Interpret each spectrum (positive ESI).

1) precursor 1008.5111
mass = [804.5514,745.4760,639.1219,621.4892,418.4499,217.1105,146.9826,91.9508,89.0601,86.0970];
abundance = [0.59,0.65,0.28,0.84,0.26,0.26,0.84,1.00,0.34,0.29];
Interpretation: Low-mass fragments fit 89.0601 C4H9O2+, 86.0970 C5H12N+. Possible markers: 89.0601 (polyethylene glycol unit), 86.0970 (leucine or isoleucine immonium). No formula scored well. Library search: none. RT 8.2 min. CE 27.5.

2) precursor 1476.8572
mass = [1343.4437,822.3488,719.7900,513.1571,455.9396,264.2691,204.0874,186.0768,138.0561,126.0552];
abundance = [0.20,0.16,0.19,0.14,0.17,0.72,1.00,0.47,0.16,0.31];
ion = ["","","","","C7H6NO22+","C18H34N+","C8H14NO5+","C8H12NO4+","C7H8NO2+","C6H8NO2+"]
Interpretation: Ion C73H126N3O27+, likely [M+H]+ of C73H125N3O27; structure open. RT 8.2 min. CE 27.5.

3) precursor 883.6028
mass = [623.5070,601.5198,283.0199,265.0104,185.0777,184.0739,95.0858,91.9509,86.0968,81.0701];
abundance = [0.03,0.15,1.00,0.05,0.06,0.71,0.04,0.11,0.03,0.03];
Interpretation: Lipid PC 44:10 (C52H84NO8P, [M+H]+); chains and positions are not fixed. The selected precursor is its M+1 isotope peak. The spectrum may be mixed. RT 8.2 min. CE 27.5.

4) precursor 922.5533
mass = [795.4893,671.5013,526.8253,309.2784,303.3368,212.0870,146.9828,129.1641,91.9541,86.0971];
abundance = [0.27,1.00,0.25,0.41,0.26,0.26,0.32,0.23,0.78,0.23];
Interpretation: Low-mass fragments fit 129.1641 C9H21+, 86.0971 C5H12N+. Possible markers: 86.0971 (leucine or isoleucine immonium). No formula scored well. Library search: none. RT 8.3 min. CE 27.5.

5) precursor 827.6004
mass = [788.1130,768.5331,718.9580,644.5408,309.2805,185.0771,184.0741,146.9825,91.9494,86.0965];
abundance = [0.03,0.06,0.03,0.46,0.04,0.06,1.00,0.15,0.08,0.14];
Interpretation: Probably PC 38:4;O, C46H84NO9P, as [M+H]+. The selected precursor is its M+1 isotope peak. RT 8.3 min. CE 27.5.

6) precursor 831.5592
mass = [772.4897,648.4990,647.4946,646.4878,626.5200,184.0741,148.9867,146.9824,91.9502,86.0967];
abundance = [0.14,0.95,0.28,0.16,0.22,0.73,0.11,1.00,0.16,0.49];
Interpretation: Precursor loses C3H9N to 772.4897. Low-mass fragments fit 86.0967 C5H12N+. No formula scored well. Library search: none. RT 8.4 min. CE 27.5.

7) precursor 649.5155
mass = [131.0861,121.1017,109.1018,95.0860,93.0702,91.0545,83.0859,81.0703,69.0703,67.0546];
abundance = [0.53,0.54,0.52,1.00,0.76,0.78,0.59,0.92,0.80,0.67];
ion = ["C10H11+","C9H13+","C8H13+","C7H11+","C7H9+","C7H7+","C6H11+","C6H9+","C5H9+","C5H7+"]
Interpretation: Ion C43H69O4+, likely [M+H-H2O]+ of C43H70O5; structure open. RT 8.4 min. CE 27.5.

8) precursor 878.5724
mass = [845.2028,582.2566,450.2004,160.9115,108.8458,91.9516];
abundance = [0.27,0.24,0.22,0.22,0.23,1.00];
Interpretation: Tentative composition C50H82NNaO8P+. A better scan would help confirm this. Much of the strong signal is not assigned to this ion. RT 8.4 min. CE 27.5.

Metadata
Organism: Mus musculus
Instrument: Thermo Q Exactive Orbitrap
Sample: treatment: dimethyl fumarate; medium: control diet; material: blood plasma; sample source: Plasma
Title: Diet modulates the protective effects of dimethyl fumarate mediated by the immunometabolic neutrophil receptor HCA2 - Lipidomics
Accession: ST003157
